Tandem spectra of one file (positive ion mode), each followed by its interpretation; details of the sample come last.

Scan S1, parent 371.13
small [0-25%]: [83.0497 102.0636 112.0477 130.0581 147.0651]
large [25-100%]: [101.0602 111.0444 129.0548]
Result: Small ions: 129.0548 C6H9O3+, 111.0444 C6H7O2+, 101.0602 C5H9O2+, 83.0497 C5H7O+. Eluted at 43.8 min.

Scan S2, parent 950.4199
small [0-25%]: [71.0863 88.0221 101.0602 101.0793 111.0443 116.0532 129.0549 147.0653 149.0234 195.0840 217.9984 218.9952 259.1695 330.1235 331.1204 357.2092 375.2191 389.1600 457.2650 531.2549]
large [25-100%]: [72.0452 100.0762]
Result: Small ions: 100.0762 C5H10NO+, 72.0452 C3H6NO+, 71.0863 C5H11+. Eluted at 43.8 min.

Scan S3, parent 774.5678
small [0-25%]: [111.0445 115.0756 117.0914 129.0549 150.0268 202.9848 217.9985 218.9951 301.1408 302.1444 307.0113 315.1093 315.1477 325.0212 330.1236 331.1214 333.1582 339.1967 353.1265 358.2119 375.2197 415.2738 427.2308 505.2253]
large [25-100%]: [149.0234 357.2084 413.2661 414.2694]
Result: Small ions: 129.0549 C6H9O3+, 117.0914 C6H13O2+, 115.0756 C6H11O2+, 111.0445 C6H7O2+. Eluted at 43.8 min.

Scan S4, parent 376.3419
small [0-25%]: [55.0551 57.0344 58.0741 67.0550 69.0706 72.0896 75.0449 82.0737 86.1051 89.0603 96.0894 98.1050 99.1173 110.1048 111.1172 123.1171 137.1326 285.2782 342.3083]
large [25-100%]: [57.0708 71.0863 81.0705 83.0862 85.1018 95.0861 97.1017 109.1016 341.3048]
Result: Small ions: 137.1326 C10H17+, 123.1171 C9H15+, 111.1172 C8H15+, 109.1016 C8H13+, 99.1173 C7H15+, 97.1017 C7H13+, 95.0861 C7H11+, 85.1018 C6H13+, 83.0862 C6H11+, 81.0705 C6H9+, 71.0863 C5H11+, 69.0706 C5H9+, 67.0550 C5H7+, 55.0551 C4H7+. Eluted at 43.9 min.

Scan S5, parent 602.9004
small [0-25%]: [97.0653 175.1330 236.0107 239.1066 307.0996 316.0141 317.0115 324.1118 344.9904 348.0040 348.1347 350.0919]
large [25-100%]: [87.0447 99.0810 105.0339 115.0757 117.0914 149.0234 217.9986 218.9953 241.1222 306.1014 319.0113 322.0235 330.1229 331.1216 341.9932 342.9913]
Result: Small ions: 117.0914 C6H13O2+, 115.0757 C6H11O2+, 99.0810 C6H11O+, 97.0653 C6H9O+, 87.0447 C4H7O2+. Eluted at 43.9 min.

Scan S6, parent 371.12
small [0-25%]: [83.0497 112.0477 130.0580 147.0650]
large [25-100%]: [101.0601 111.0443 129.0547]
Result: Small ions: 111.0443 C6H7O2+, 101.0601 C5H9O2+. Eluted at 43.9 min.

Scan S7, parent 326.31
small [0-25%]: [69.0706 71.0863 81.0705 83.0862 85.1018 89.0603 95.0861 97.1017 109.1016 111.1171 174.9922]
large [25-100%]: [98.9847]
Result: Small ions: 97.1017 C7H13+, 69.0706 C5H9+. Eluted at 43.9 min.

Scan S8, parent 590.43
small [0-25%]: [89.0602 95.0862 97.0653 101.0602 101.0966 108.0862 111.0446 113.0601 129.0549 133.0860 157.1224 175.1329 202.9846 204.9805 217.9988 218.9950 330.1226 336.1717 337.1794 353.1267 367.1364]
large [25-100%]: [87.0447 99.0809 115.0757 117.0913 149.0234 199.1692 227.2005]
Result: Small ions: 129.0549 C6H9O3+, 117.0913 C6H13O2+, 115.0757 C6H11O2+, 113.0601 C6H9O2+, 111.0446 C6H7O2+, 101.0966 C6H13O+, 101.0602 C5H9O2+, 99.0809 C6H11O+, 97.0653 C6H9O+, 95.0862 C7H11+, 89.0602 C4H9O2+, 87.0447 C4H7O2+. Eluted at 44.0 min.

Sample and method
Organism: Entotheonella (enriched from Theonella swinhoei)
MS platform: Q Exactive
Dataset: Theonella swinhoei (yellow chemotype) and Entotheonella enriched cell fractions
